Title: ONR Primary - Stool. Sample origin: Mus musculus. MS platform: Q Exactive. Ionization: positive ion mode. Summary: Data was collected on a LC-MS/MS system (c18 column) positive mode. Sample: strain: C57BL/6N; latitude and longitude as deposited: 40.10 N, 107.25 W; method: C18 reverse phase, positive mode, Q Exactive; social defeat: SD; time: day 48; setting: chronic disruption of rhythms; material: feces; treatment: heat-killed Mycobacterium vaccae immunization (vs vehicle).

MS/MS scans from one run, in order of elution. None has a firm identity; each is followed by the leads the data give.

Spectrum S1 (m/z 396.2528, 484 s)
main peaks [above 15% of base peak]: 340.190 [C21H26NO3+ (C4H8 lost)]	396.253 [C25H34NO3+ (precursor)] | other peaks [below 15%]: 64.883	165.055 [C9H9O3+]	296.126	309.300
Annotation: Best ion formula, uncertain: C25H34NO3+.
Ranked candidates for C25H33NO3 [M+H]+: COC(=O)c1ccc(N(c2cc(C(C)(C)C)c3c(c2)C(C)(C)CO3)C(C)C)cc1, p=0.07; CCOC(=O)c1ccc(N(CC)c2cc(C(C)(C)C)c3c(c2)C(C)(C)CO3)cc1, p=0.04; not listed, p=0.89

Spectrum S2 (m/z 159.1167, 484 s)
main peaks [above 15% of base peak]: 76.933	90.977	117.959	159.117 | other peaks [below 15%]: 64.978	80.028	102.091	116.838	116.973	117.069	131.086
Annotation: Composition C12H15+; not identified further. This scan alone may not settle the call. Some main peaks are unassigned, so the spectrum may be mixed.

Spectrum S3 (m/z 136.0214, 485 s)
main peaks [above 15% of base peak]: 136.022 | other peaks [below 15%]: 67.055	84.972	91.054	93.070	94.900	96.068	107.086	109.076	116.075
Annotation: Reads as inorganic or metal-containing ion. This scan alone may not settle the call.

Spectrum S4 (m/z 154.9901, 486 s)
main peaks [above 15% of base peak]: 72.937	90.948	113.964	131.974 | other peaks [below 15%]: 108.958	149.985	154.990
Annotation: Reads as inorganic or metal-containing ion.

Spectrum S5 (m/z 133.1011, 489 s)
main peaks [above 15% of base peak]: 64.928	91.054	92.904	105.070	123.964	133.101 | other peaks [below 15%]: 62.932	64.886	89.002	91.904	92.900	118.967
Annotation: Composition C10H13+; not identified further.

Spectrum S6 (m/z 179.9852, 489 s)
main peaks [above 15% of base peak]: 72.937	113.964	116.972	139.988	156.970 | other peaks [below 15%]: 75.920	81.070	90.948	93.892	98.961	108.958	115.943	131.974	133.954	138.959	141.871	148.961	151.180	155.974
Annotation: Reads as iron adduct ion (FeC5H6N3O+).

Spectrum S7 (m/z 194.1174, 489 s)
main peaks [above 15% of base peak]: 58.066 [C3H8N+]	135.044 [C8H7O2+ (C3H9N lost)]	194.117 [C11H16NO2+ (precursor)] | other peaks [below 15%]: 107.049 [C7H7O+ (C4H9NO lost)]	111.968	129.979	133.101	148.977	173.868	175.147
Annotation: [M]+ of C11H16NO2; best candidate, uncertain: (4-carboxyphenyl)methyl-trimethylazanium, C[N+](C)(C)Cc1ccc(C(=O)O)cc1.
Ranked candidates for C11H16NO2 [M]+: (4-carboxyphenyl)methyl-trimethylazanium, C[N+](C)(C)Cc1ccc(C(=O)O)cc1, p=0.58; (3-carboxyphenyl)methyl-trimethylazanium, C[N+](C)(C)Cc1cccc(C(=O)O)c1, p=0.06; not listed, p=0.36

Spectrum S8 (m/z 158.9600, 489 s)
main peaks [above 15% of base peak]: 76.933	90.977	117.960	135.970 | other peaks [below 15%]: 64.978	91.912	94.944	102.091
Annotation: Reads as inorganic or metal-containing ion.

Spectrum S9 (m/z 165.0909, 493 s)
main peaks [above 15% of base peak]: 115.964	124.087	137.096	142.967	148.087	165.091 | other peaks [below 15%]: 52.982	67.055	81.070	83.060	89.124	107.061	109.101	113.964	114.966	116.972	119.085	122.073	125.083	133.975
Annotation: [M+H]+ of C10H12O2; best candidate, uncertain: Duroquinone, CC1=C(C)C(=O)C(C)=C(C)C1=O.

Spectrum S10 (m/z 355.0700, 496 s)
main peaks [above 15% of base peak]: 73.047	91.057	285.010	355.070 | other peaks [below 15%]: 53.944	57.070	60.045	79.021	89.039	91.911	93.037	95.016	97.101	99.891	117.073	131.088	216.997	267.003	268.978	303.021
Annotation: Reads as siloxane background ion.

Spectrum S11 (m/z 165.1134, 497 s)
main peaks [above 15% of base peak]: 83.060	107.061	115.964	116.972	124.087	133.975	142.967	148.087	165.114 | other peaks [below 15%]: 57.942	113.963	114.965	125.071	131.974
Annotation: Best ion formula, uncertain: C8H13N4+.

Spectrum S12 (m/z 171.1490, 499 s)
main peaks [above 15% of base peak]: 72.045 [C3H6NO+ (C6H13N lost)]	89.071 [C3H9N2O+ (C6H10 lost)]	116.972	148.977	171.149 [C9H19N2O+ (precursor)] | other peaks [below 15%]: 72.937	83.086 [C6H11+ (C3H8N2O lost)]	91.909	130.966	139.988	147.945
Annotation: [M+H]+ of C9H18N2O; best candidate, uncertain: 3-Cyclohexyl-1,1-dimethylurea, CN(C)C(=O)NC1CCCCC1.
Ranked candidates for C9H18N2O [M+H]+: 3-Cyclohexyl-1,1-dimethylurea, CN(C)C(=O)NC1CCCCC1, p=0.58; not listed, p=0.42

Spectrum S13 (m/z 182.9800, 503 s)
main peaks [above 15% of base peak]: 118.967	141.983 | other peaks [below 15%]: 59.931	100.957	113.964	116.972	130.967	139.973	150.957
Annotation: Reads as inorganic or metal-containing ion.

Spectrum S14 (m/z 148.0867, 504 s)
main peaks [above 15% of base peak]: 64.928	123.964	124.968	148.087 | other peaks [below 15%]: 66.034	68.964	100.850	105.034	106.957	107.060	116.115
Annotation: Best ion formula, uncertain: C8H10N3+. Some main peaks are unassigned, so the spectrum may be mixed.

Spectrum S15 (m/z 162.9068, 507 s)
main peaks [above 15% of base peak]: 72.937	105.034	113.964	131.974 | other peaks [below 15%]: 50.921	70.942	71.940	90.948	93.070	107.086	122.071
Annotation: Reads as inorganic or metal-containing ion.

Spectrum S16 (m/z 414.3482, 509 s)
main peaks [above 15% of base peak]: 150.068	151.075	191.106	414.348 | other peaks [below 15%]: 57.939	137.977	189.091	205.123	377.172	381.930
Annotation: Candidate ion formulas, none certain: C24H49NO2P+ 0.11. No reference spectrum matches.

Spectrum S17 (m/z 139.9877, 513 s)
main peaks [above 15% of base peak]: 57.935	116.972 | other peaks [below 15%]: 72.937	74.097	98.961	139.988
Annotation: Reads as inorganic or metal-containing ion.

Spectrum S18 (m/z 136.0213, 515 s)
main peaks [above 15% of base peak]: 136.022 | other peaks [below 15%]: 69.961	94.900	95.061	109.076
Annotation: Best ion formula, uncertain: C7H6NS+.

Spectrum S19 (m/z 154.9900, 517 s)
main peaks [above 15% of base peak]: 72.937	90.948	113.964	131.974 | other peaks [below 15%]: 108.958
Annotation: Reads as inorganic or metal-containing ion.

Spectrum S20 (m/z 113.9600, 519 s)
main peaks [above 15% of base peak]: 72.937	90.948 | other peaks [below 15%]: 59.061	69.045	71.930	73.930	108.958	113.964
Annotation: Reads as inorganic or metal-containing ion.

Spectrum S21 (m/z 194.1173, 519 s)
main peaks [above 15% of base peak]: 58.065 [C3H8N+]	135.044 [C8H7O2+ (C3H9N lost)]	194.117 [C11H16NO2+ (precursor)] | other peaks [below 15%]: 60.037	64.996	70.942	80.017	106.925	107.050	111.968	117.068	129.979	130.967	148.977	179.847
Annotation: Composition C11H16NO2+; not identified further. This scan alone may not settle the call.
Ranked candidates for C11H16NO2 [M]+: (4-carboxyphenyl)methyl-trimethylazanium, C[N+](C)(C)Cc1ccc(C(=O)O)cc1, p=0.47; not listed, p=0.53

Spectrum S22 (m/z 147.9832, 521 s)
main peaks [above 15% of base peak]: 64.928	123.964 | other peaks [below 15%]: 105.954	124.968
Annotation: Reads as inorganic or metal-containing ion.
